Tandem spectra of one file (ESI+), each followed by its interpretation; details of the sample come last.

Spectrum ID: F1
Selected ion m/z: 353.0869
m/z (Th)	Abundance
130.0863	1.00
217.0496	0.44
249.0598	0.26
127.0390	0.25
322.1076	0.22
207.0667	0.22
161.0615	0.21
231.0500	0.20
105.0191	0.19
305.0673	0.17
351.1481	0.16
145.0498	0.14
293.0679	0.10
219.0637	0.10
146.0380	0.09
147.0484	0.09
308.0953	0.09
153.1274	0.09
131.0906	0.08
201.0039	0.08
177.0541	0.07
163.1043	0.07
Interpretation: Ion formula probably C16H17O9+. A better scan would help confirm this. It comes off at 1.8 min.

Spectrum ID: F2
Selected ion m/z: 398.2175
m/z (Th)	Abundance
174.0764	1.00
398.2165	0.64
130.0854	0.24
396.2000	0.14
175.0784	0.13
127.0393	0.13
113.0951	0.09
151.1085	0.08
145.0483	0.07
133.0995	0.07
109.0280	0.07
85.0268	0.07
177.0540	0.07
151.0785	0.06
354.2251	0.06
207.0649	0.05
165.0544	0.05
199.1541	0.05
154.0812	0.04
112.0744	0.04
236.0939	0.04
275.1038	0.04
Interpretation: Ion formula probably C20H32NO7+. It comes off at 1.8 min.
Assigned peaks: 109.0280 = C6H5O2+; 113.0951 = C7H13O+; 127.0393 = C6H7O3+; 130.0854 = C6H12NO2+; 165.0544 = C9H9O3+; 174.0764 = C7H12NO4+; 177.0540 = C10H9O3+; 207.0649 = C11H11O4+; 398.2165 = C20H32NO7+ precursor

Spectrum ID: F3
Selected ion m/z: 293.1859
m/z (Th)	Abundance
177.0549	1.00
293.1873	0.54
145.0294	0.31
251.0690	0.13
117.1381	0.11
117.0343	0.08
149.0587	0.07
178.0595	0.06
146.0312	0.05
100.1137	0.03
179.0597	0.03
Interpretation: Likely formula C16H24N2O3 ([M+H]+, ion C16H25N2O3+). A better scan would help confirm this. It comes off at 1.9 min.
Assigned peaks: 117.0343 = C8H5O+; 117.1381 = C6H17N2+; 149.0587 = C9H9O2+; 177.0549 = C10H9O3+; 293.1873 = C16H25N2O3+ precursor
Ranked candidates for C16H24N2O3 [M+H]+: COc1cc(C=CC(=O)NCCCCCCN)ccc1O (in silico), p=6%; CNCCCCCNC(=O)C=Cc1ccc(O)c(OC)c1 (in silico), p=4%; none of these, p=90%

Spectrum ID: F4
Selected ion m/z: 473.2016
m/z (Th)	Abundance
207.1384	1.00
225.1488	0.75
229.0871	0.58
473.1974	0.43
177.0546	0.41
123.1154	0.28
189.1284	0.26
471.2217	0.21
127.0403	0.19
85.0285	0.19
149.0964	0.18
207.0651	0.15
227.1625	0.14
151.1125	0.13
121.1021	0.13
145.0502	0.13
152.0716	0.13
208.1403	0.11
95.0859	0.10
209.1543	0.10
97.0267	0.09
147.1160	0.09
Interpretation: Likely formula C22H32O11 ([M+H]+, ion C22H33O11+). A better scan would help confirm this. It comes off at 1.9 min.
Assigned peaks: 85.0285 = C4H5O2+; 95.0859 = C7H11+; 145.0502 = C6H9O4+; 147.1160 = C11H15+; 149.0964 = C10H13O+; 151.1125 = C10H15O+; 177.0546 = C10H9O3+; 207.0651 = C11H11O4+; 207.1384 = C13H19O2+; 209.1543 = C13H21O2+; 225.1488 = C13H21O3+; 473.1974 = C22H33O11+ precursor

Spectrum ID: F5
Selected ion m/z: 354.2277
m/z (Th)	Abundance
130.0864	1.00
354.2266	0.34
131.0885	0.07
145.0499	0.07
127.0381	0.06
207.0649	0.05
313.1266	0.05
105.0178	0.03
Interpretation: Ion formula probably C19H32NO5+. A better scan would help confirm this. It comes off at 1.9 min.
Assigned peaks: 127.0381 = C6H7O3+; 130.0864 = C6H12NO2+; 145.0499 = C6H9O4+; 354.2266 = C19H32NO5+ precursor
Ranked candidates for C19H31NO5 [M+H]+: CCC1(OC(=O)C2CCN(C(=O)OC3(C)CCCC3)CC2)CCCO1, p=11%; none of these, p=89%

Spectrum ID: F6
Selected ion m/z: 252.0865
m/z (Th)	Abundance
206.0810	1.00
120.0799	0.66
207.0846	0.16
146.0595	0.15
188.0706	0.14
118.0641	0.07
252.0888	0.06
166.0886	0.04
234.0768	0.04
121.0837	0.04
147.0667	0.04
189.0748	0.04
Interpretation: [M+H]+ of C12H13NO5, probably n-carboxyacetyl-d-phenylalanine, O=C(O)CC(=O)NC(Cc1ccccc1)C(=O)O. It comes off at 2.0 min.
Assigned peaks: 118.0641 = C8H8N+; 120.0799 = C8H10N+ phenylalanine immonium; 146.0595 = C9H8NO+; 188.0706 = C11H10NO2+ (CH2O2 + H2O lost); 206.0810 = C11H12NO3+ (CH2O2 lost); 252.0888 = C12H14NO5+ precursor
Ranked candidates for C12H13NO5 [M+H]+: n-carboxyacetyl-d-phenylalanine, O=C(O)CC(=O)NC(Cc1ccccc1)C(=O)O, p=73%; none of these, p=27%

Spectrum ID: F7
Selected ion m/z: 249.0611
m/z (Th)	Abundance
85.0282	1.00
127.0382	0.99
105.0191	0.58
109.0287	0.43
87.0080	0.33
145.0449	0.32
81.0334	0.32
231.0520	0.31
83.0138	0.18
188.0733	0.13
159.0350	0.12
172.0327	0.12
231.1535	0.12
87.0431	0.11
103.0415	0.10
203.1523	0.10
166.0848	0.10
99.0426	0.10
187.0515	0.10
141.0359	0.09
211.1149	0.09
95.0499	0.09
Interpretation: Ion formula probably C9H13O8+. It comes off at 2.0 min.
Assigned peaks: 81.0334 = C5H5O+; 85.0282 = C4H5O2+; 87.0080 = C3H3O3+; 87.0431 = C4H7O2+; 95.0499 = C6H7O+; 105.0191 = C3H5O4+; 109.0287 = C6H5O2+; 127.0382 = C6H7O3+

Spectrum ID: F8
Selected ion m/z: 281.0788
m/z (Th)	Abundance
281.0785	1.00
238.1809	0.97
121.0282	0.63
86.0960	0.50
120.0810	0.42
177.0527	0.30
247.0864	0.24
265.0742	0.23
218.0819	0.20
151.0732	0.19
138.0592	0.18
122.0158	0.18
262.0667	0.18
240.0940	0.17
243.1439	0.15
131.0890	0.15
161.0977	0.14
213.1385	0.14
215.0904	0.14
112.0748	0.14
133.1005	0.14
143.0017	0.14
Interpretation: Fragments with one fitting formula: 120.0810 C8H10N+, 86.0960 C5H12N+. Possible markers: 120.0810 (phenylalanine immonium), 86.0960 (leucine or isoleucine immonium). It comes off at 2.0 min.

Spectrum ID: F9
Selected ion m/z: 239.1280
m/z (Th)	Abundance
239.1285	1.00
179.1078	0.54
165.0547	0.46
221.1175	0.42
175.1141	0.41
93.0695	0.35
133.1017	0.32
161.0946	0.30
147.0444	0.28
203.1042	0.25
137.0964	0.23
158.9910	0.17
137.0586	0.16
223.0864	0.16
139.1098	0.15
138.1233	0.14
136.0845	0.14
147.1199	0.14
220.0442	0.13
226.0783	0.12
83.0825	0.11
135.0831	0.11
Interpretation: Ion formula probably C13H19O4+. It comes off at 2.0 min.

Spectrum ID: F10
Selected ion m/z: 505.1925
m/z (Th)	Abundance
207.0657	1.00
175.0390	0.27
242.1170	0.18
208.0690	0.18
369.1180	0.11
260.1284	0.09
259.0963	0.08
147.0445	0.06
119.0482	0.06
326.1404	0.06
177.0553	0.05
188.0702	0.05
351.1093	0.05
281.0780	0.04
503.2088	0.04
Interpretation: Tentatively COc1cc(C=CC(=O)OCC2OC(OCC(O)C(C)(O)CO)C(O)C(O)C2O)cc(OC)c1O or a related isomer (C22H32O13, [M+H]+). It comes off at 2.0 min.
Assigned peaks: 119.0482 = C8H7O+; 147.0445 = C9H7O2+; 175.0390 = C10H7O3+; 177.0553 = C10H9O3+; 207.0657 = C11H11O4+; 259.0963 = C15H15O4+; 369.1180 = C17H21O9+
Ranked candidates for C22H32O13 [M+H]+: COc1cc(C=CC(=O)OCC2OC(OCC(O)C(C)(O)CO)C(O)C(O)C2O)cc(OC)c1O, p=26%; COc1cc(C=CC(=O)OCC2OC(OCC(C)(O)C(O)CO)C(O)C(O)C2O)cc(OC)c1O, p=9%; none of these, p=65%

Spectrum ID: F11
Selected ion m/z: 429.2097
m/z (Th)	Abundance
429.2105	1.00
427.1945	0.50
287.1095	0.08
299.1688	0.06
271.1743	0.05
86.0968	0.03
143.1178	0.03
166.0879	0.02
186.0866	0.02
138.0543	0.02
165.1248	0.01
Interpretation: Fragments with one fitting formula: 143.1178 C7H15N2O+, 86.0968 C5H12N+. It comes off at 2.1 min.

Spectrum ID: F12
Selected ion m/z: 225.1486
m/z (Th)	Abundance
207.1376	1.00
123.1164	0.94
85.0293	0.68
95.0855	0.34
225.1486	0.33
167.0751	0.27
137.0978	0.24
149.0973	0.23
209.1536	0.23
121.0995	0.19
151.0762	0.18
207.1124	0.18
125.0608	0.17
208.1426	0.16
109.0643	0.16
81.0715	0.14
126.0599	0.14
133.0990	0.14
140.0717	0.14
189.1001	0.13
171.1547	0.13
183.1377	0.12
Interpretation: The ion is C13H21O3+. It comes off at 2.1 min.

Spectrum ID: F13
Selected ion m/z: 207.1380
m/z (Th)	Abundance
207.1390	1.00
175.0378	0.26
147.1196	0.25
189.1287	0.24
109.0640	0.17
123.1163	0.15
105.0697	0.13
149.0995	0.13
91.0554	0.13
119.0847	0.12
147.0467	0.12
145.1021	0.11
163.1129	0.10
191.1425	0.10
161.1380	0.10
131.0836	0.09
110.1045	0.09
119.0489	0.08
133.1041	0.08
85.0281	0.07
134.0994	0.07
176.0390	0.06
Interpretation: The ion is C13H19O2+. It comes off at 2.2 min.

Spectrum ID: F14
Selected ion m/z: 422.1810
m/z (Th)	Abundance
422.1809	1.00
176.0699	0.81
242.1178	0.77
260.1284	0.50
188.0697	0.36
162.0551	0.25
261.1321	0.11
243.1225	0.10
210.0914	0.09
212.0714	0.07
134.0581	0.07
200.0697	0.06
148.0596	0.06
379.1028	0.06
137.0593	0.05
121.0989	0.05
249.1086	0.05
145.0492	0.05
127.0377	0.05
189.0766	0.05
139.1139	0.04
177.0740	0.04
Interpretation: Likely formula C21H27NO8 ([M+H]+, ion C21H28NO8+). A better scan would help confirm this. It comes off at 2.2 min.
Assigned peaks: 137.0593 = C8H9O2+; 145.0492 = C6H9O4+; 148.0596 = C5H10NO4+; 162.0551 = C9H8NO2+; 176.0699 = C10H10NO2+; 188.0697 = C11H10NO2+; 189.0766 = C8H13O5+; 200.0697 = C12H10NO2+; 210.0914 = C14H12NO+; 212.0714 = C13H10NO2+; 242.1178 = C15H16NO2+; 260.1284 = C15H18NO3+; 422.1809 = C21H28NO8+ precursor

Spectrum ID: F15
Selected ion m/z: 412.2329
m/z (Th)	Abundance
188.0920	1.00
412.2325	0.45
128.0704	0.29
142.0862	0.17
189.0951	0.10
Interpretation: Ion formula probably C21H34NO7+. A better scan would help confirm this. It comes off at 2.2 min.
Assigned peaks: 128.0704 = C6H10NO2+; 142.0862 = C7H12NO2+; 188.0920 = C8H14NO4+; 412.2325 = C21H34NO7+ precursor
Ranked candidates for C21H33NO7 [M+H]+: C=C(CC(=O)OCCCCCCCC)C(=O)OC(C)C(=O)N1CCCC1C(=O)O, p=10%; C=C(CC(=O)OCCCCCCCC)C(=O)OC(C)C(=O)OC(=O)C1CCCN1, p=3%; none of these, p=87%

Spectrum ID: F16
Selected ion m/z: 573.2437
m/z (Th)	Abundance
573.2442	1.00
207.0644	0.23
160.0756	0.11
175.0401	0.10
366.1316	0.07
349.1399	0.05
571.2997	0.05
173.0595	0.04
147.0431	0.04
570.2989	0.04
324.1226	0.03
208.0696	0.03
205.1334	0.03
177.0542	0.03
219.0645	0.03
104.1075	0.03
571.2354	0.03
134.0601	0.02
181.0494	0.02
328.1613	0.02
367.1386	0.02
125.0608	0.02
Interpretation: Ion formula probably C29H37N2O10+. A better scan would help confirm this. It comes off at 2.2 min.
Assigned peaks: 104.1075 = C5H14NO+; 134.0601 = C8H8NO+; 147.0431 = C9H7O2+; 160.0756 = C10H10NO+; 173.0595 = C11H9O2+; 177.0542 = C10H9O3+; 181.0494 = C9H9O4+; 205.1334 = C12H17N2O+; 207.0644 = C11H11O4+; 219.0645 = C12H11O4+; 324.1226 = C19H18NO4+; 349.1399 = C17H21N2O6+; 366.1316 = C18H22O8+•; 367.1386 = C18H23O8+; 573.2442 = C29H37N2O10+ precursor

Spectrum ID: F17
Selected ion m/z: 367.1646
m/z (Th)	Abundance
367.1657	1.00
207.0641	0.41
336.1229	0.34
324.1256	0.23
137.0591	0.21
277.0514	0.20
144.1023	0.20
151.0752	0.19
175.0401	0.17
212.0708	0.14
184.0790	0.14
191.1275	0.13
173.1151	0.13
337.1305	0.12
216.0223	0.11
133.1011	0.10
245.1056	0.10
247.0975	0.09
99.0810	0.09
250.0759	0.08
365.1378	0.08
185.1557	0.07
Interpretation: Ion formula probably C21H23N2O4+. A better scan would help confirm this. It comes off at 2.2 min.

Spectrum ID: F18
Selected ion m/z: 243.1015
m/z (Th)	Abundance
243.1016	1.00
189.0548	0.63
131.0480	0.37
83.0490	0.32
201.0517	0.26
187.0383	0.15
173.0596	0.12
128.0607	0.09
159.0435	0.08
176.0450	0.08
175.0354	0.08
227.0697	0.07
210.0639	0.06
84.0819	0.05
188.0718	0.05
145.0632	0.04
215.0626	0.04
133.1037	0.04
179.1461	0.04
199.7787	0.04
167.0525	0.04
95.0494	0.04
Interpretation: Likely formula C15H14O3 ([M+H]+, ion C15H15O3+). It comes off at 2.2 min.
Assigned peaks: 83.0490 = C5H7O+; 95.0494 = C6H7O+; 159.0435 = C10H7O2+ (C5H8O lost); 173.0596 = C11H9O2+ (C4H6O lost); 187.0383 = C11H7O3+ (C4H8 lost); 189.0548 = C11H9O3+ (C4H6 lost); 227.0697 = C14H11O3+ (CH4 lost); 243.1016 = C15H15O3+ precursor
Ranked candidates: Auraptenol, C=C(C)C(O)Cc1c(OC)ccc2ccc(=O)oc12 as [M+H-H2O]+, p=19%; 7-methoxy-8-(3-methylcyclobut-2-en-1-yl)chromen-2-one, COc1ccc2ccc(=O)oc2c1C1C=C(C)C1 as [M+H]+, p=5%; Meranzin, COc1ccc2ccc(=O)oc2c1CC(O)C(C)(C)O as [M+H-2H2O]+, p=4%; 8-(2,3-dihydroxypentyl)-7-methoxychromen-2-one, CCC(O)C(O)Cc1c(OC)ccc2ccc(=O)oc12 as [M+H-2H2O]+, p=4%; none of these, p=68%

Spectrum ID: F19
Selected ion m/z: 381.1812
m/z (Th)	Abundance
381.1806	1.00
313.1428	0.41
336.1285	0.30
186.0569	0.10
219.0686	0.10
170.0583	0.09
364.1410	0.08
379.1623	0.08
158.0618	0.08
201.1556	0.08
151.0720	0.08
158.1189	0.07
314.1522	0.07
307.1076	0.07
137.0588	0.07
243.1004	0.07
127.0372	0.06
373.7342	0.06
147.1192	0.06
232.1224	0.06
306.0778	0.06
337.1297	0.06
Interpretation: Ion formula probably C22H25N2O4+. It comes off at 2.2 min.

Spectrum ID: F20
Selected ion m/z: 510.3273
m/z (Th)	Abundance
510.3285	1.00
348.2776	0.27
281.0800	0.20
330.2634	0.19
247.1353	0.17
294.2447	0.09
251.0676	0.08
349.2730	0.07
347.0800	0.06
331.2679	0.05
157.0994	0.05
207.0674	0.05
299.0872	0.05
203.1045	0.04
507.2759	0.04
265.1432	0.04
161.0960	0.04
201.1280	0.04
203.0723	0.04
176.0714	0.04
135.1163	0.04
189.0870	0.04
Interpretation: The ion is C24H48NO10+. A better scan would help confirm this. It comes off at 2.3 min.

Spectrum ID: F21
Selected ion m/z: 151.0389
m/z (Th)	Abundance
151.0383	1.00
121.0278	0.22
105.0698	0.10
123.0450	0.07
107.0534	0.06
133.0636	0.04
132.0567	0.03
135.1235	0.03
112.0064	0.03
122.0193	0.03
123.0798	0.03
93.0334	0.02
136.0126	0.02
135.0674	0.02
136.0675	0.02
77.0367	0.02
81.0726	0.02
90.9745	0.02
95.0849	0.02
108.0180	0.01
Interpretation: The ion is C8H7O3+. It comes off at 2.3 min.

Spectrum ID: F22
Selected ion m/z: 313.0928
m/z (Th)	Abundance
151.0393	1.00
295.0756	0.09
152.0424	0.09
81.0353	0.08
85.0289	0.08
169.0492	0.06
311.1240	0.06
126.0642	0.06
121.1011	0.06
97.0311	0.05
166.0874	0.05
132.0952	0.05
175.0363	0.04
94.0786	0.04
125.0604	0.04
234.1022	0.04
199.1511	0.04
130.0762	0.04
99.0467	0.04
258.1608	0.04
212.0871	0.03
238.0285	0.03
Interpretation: Ion formula probably C14H17O8+. May be an in-source fragment. It comes off at 2.3 min.
Assigned peaks: 85.0289 = C4H5O2+; 121.1011 = C9H13+; 125.0604 = C7H9O2+; 151.0393 = C8H7O3+; 169.0492 = C8H9O4+

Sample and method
Sample origin: Citrus sinensis
Instrument: maXis 4G
Preparation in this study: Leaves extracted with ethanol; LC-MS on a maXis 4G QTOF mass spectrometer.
Extract: ethanol
Material: leaf
Method: maXis 4G LC-MS
Study: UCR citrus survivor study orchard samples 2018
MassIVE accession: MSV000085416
